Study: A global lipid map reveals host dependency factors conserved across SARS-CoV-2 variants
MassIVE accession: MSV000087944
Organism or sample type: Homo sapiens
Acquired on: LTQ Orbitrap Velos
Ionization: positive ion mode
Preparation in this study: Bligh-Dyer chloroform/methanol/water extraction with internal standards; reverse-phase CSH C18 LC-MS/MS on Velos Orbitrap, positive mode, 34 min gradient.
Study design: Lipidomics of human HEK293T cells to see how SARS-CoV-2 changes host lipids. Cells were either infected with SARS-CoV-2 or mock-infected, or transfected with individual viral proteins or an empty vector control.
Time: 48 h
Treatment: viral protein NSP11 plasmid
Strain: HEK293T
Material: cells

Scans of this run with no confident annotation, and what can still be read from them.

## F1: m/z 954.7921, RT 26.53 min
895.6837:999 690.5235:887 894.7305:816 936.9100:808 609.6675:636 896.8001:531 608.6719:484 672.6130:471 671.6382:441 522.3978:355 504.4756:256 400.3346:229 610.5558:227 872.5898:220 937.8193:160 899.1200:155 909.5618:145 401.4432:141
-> Tentative composition C56H109NO8P+. This ion alone may not settle the call.

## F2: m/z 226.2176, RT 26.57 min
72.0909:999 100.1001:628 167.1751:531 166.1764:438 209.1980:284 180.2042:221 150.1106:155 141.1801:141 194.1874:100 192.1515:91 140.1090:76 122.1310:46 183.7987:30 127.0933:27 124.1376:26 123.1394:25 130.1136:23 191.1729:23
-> Tentative composition C14H28NO+. This scan alone may not settle the call. Some main peaks are unassigned, so the spectrum may be mixed.

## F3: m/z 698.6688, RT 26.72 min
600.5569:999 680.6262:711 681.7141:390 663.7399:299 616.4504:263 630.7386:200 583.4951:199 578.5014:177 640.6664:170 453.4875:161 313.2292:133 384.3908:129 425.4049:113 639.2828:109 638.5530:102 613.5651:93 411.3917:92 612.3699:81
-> Tentative composition C43H88NO5+.

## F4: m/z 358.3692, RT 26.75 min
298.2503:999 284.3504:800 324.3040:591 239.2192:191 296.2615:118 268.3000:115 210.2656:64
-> Tentative composition C22H48NO2+. Some main peaks are unassigned, so the spectrum may be mixed.

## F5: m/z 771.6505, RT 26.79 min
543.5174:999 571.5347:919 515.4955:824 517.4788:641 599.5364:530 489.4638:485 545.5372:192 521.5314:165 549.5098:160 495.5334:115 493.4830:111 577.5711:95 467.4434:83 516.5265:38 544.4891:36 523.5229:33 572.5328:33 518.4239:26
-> Ion formula C47H88NaO6+; adduct and structure open. This ion alone may not settle the call.

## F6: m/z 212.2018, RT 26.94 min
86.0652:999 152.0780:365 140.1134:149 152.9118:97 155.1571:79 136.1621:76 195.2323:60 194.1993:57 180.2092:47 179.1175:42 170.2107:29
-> Tentative composition C13H26NO+. Some main peaks are unassigned, so the spectrum may be mixed.

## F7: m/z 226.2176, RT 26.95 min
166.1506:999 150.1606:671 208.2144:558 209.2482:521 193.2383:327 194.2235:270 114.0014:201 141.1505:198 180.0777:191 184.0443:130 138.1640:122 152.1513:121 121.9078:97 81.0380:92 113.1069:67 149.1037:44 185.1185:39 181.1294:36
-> Tentative composition C14H28NO+. This scan alone may not settle the call. Some main peaks are unassigned, so the spectrum may be mixed.

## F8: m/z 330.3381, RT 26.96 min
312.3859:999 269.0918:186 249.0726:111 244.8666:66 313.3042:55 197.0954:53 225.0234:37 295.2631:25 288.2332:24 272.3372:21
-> Tentative composition C20H44NO2+. Some main peaks are unassigned, so the spectrum may be mixed.

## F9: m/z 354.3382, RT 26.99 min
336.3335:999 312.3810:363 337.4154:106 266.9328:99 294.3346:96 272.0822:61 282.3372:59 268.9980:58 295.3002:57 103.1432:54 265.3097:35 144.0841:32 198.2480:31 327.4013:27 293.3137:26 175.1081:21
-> Tentative composition C22H44NO2+. Some main peaks are unassigned, so the spectrum may be mixed.

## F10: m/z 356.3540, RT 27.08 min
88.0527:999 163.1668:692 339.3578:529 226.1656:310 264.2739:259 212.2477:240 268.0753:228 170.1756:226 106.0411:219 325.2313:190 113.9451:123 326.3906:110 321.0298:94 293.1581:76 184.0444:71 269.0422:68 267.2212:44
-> Ion formula C22H46NO2+; adduct and structure open. Some main peaks are unassigned, so the spectrum may be mixed.

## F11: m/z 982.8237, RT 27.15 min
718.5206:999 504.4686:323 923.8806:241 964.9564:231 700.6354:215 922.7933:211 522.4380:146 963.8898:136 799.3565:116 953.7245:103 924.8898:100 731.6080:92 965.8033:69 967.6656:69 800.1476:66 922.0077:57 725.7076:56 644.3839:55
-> Ion formula C58H113NO8P+; adduct and structure open. This ion alone may not settle the call.

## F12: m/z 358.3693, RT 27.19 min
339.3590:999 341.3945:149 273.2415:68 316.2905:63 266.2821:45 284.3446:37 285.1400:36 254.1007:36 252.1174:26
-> Tentative composition C22H48NO2+.

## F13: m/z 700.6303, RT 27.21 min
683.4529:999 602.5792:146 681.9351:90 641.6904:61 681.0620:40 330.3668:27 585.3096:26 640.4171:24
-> Tentative composition C42H86NO4S+. This scan alone may not settle the call. Some main peaks are unassigned, so the spectrum may be mixed.

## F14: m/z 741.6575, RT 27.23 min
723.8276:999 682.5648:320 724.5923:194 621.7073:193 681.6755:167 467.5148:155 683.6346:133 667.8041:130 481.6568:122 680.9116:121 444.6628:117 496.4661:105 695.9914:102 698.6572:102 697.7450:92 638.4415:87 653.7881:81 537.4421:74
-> Tentative composition C44H89N2O4S+. This ion alone may not settle the call.

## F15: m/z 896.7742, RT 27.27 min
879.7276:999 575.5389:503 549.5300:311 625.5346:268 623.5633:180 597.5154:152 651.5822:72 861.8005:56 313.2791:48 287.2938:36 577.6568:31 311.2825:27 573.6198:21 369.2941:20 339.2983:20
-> Tentative composition C57H102NO6+.

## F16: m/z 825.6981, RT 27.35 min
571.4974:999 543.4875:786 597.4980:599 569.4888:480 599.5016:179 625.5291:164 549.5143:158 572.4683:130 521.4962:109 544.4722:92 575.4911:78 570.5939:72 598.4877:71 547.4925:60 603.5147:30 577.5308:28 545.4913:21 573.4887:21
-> Ion formula C51H94NaO6+; adduct and structure open. This scan alone may not settle the call.

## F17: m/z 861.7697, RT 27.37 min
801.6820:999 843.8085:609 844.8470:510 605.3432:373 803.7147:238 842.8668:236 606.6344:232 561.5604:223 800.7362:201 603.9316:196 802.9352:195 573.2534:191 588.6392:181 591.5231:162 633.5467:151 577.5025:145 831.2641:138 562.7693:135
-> Tentative composition C53H101N2O6+. This ion alone may not settle the call.

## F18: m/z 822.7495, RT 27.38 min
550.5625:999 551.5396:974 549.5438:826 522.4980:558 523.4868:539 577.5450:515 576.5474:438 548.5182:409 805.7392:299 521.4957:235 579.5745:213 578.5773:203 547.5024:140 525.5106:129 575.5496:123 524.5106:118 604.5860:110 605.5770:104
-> Tentative composition C51H98NO6+. The selected precursor is its M+2 isotope peak.

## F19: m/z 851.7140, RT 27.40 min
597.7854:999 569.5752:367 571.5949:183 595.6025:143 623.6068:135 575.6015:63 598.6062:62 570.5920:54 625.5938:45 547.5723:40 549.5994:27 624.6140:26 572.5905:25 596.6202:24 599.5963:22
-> Ion formula C53H96NaO6+; adduct and structure open. This scan alone may not settle the call.

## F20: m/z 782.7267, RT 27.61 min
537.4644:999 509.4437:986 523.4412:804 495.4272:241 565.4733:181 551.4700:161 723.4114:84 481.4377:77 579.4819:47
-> Ion formula C48H96NO6+; adduct and structure open. This scan alone may not settle the call. Some main peaks are unassigned, so the spectrum may be mixed.

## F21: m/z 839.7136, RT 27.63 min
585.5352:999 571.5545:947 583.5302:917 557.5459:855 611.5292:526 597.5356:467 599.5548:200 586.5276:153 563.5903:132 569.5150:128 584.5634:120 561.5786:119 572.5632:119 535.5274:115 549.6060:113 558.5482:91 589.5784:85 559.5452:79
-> Tentative composition C52H96NaO6+. This ion alone may not settle the call.

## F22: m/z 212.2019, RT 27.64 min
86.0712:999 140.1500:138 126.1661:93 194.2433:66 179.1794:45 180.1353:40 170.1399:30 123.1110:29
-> Tentative composition C13H26NO+.

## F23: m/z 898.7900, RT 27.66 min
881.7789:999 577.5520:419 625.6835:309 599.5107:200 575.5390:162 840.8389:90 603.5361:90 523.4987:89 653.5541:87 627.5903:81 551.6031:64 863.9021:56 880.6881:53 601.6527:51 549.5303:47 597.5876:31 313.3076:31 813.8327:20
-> Tentative composition C57H104NO6+.

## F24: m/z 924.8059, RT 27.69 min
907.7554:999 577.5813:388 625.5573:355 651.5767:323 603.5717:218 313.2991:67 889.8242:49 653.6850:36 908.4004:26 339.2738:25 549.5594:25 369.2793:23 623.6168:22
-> Ion formula C59H106NO6+; adduct and structure open. This scan alone may not settle the call.

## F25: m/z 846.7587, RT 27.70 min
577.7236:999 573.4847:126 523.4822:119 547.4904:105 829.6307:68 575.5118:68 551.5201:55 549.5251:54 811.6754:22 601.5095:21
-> Ion formula C53H100NO6+; adduct and structure open.
